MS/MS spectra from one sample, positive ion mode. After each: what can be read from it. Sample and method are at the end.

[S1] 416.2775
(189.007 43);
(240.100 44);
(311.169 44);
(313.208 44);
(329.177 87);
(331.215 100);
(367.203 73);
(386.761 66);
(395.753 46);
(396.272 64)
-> Precursor loses HF to 396.272. It comes off at 518 s.

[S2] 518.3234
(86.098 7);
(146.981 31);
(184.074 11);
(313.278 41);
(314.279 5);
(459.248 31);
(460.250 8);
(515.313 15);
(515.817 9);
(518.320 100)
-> Best ion formula, uncertain: C24H50NNaO7P+. This scan alone may not settle the call. It comes off at 500 s.

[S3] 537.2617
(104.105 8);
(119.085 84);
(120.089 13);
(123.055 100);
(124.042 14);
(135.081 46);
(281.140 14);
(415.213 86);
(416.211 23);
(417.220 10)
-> Candidate ion formulas, none certain: C27H41N2O7S+ (score 0.11, explains 88%). It comes off at 454 s.

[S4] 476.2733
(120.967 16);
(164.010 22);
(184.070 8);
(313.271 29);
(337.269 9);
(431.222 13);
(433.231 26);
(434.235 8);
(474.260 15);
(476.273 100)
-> Likely formula C21H44NO7P ([M+Na]+, ion C21H44NNaO7P+). It comes off at 497 s.

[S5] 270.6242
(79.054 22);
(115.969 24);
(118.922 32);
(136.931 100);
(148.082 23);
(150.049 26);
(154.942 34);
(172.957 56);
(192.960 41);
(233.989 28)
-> Likely inorganic or metal-containing ion. This scan alone may not settle the call. It comes off at 493 s.

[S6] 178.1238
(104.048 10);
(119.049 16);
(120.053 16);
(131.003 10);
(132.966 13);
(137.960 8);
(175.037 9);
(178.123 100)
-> Best ion formula, uncertain: C11H16NO+. This scan alone may not settle the call. It comes off at 490 s.

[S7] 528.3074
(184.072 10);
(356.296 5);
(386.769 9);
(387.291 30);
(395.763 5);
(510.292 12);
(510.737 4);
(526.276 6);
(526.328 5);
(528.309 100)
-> The ion is C27H47NO7P+. It comes off at 503 s.

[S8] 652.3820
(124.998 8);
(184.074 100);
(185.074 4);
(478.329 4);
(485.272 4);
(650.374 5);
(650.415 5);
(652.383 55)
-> Best ion formula, uncertain: C31H59NO11P+. It comes off at 520 s.
Peak formulas, by exact mass: 652.383 = precursor | 478.329 = C24H49NO6P+ | 124.998 = C2H6O4P+

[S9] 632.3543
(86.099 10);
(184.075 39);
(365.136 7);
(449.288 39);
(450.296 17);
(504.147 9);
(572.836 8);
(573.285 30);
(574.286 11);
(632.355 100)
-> Best ion formula, uncertain: C29H56NNaO10P+. Likely class: Glycerophospholipids. It comes off at 524 s.
Peak formulas, by exact mass: 632.355 = precursor | 365.136 = C15H26O8P+ | 184.075 = C12H10NO+

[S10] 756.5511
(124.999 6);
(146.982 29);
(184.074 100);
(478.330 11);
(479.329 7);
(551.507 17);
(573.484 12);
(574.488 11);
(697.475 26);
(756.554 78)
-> Likely formula C42H78NO8P ([M+H]+, ion C42H79NO8P+). Likely class: Glycerophospholipids. It comes off at 496 s.
Peak formulas, by exact mass: 756.554 = precursor | 697.475 = C39H70O8P+ loss of C3H9N | 573.484 = C37H65O4+ | 551.507 = C38H65NO+• | 479.329 = C28H48O4P+ | 478.330 = C24H49NO6P+ | 124.999 = C2H6O4P+

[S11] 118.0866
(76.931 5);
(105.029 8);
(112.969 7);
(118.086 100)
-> Best ion formula, uncertain: C5H12NO2+. It comes off at 500 s.

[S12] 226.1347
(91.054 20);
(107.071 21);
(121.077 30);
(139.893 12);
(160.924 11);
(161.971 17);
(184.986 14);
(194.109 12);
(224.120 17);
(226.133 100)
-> Precursor loses CH4O to 194.109. It comes off at 488 s.

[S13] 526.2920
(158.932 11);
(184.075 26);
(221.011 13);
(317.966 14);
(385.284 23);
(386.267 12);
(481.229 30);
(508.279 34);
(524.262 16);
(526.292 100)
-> Best ion formula, uncertain: C27H45NO7P+. This scan alone may not settle the call. It comes off at 495 s.

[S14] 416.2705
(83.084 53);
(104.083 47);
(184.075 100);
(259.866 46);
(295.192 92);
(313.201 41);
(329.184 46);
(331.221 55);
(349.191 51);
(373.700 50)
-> Not annotated. It comes off at 505 s.

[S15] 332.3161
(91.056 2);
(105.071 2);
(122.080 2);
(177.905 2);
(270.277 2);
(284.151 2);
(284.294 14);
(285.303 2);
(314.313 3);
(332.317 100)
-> Best ion formula, uncertain: C19H42NO3+. It comes off at 488 s.
Peak formulas, by exact mass: 332.317 = precursor | 284.294 = C18H38NO+ loss of CH4O2 | 270.277 = C17H36NO+ loss of C2H6O2 | 122.080 = C4H12NO3+

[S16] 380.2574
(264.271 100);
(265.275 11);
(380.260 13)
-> The ion is C18H39NO5P+. This scan alone may not settle the call. Much of the strong signal is not assigned to this ion. It comes off at 461 s.

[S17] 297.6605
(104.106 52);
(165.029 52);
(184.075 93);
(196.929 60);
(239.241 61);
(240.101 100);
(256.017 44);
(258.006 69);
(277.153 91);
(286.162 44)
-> Not annotated. It comes off at 508 s.

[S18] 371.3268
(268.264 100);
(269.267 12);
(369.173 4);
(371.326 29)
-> Best ion formula, uncertain: C21H43N2O3+. This scan alone may not settle the call. It comes off at 456 s.
Peak formulas, by exact mass: 371.326 = precursor | 268.264 = C17H34NO+

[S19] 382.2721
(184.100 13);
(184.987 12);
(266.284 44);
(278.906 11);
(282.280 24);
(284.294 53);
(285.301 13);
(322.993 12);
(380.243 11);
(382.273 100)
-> A weak lead: SPBP 18:0;O2, C18H40NO5P, [M+H]+. It comes off at 470 s.

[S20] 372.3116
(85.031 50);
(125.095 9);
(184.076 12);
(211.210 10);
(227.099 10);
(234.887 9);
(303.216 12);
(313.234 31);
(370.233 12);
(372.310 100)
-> Best ion formula, uncertain: C21H42NO4+. It comes off at 486 s.

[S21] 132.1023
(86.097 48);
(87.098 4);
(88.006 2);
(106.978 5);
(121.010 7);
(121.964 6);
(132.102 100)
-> Tentatively Leucine, CC(C)CC(N)C(=O)O or a related isomer (C6H13NO2, [M+H]+). This scan alone may not settle the call. It comes off at 475 s.
Ranked candidates for C6H13NO2 [M+H]+: Leucine, CC(C)CC(N)C(=O)O 0.66 | Isoleucine, CCC(C)C(N)C(=O)O 0.04 | none of these 0.30
Peak formulas, by exact mass: 132.102 = precursor | 86.097 = C5H12N+ loss of CH2O2

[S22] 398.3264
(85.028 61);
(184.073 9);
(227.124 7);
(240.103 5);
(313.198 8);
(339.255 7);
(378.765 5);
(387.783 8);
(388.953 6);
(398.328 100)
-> Best ion formula, uncertain: C23H44NO4+. Likely class: Fatty Acyls. It comes off at 501 s.
Peak formulas, by exact mass: 398.328 = precursor | 184.073 = C9H12O4+• | 85.028 = C4H5O2+

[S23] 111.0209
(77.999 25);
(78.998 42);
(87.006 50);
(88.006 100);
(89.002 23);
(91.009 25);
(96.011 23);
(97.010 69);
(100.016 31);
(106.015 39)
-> Unassigned. It comes off at 479 s.

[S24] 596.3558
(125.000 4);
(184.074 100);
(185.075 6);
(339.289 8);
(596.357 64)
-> Likely the lipid PC 20:1;O2 (C28H54NO10P, [M+H]+). It comes off at 520 s.
Peak formulas, by exact mass: 596.357 = precursor | 339.289 = C21H39O3+ | 184.074 = C12H10NO+ | 125.000 = C2H6O4P+

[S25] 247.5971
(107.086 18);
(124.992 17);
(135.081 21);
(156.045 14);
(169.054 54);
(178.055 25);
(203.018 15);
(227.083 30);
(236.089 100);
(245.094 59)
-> Unassigned. It comes off at 455 s.

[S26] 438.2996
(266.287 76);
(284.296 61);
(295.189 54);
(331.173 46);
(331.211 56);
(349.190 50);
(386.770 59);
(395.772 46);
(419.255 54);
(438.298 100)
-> Best ion formula, uncertain: C21H45NO6P+. This scan alone may not settle the call. Much of the strong signal is not assigned to this ion. It comes off at 521 s.

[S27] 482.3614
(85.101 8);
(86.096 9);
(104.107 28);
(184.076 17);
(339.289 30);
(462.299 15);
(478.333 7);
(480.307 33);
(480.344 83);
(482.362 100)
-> The ion is C24H53NO6P+. It comes off at 523 s.

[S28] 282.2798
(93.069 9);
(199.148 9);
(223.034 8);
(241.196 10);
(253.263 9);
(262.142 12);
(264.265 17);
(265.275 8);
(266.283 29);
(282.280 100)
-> Best ion formula, uncertain: C18H36NO+. It comes off at 480 s.

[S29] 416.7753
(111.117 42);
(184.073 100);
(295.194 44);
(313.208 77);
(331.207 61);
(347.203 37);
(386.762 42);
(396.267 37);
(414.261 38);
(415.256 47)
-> Precursor loses CH2O to 386.762. It comes off at 498 s.

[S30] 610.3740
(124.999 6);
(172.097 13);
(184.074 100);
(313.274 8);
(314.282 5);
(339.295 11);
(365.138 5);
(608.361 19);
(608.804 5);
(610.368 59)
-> A weak lead: PC 21:1;O2, C29H56NO10P, [M+H]+. It comes off at 526 s.
Peak formulas, by exact mass: 610.368 = precursor | 314.282 = C22H36N+ | 313.274 = C19H37O3+ | 172.097 = C8H14NO3+ | 124.999 = C2H6O4P+

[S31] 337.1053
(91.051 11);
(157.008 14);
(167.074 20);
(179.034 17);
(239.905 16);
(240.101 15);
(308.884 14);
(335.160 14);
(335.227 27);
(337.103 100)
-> Best ion formula, uncertain: C18H18NaO5+. This ion alone may not settle the call. It comes off at 469 s.

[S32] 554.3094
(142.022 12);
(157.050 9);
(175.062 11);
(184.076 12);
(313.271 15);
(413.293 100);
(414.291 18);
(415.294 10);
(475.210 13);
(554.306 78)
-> Best ion formula, uncertain: C25H49NO10P+. It comes off at 519 s.

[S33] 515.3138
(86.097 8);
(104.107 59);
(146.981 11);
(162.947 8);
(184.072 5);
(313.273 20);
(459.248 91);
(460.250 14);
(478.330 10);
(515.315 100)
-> Precursor loses C4H8 to 459.248. It comes off at 508 s.

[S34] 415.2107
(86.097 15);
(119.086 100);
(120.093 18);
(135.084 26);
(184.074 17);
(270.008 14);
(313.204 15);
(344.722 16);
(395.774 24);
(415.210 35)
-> Unassigned. It comes off at 485 s.

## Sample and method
Source: Mus musculus
Instrument: maXis
Health: autism spectrum disorder model
Project: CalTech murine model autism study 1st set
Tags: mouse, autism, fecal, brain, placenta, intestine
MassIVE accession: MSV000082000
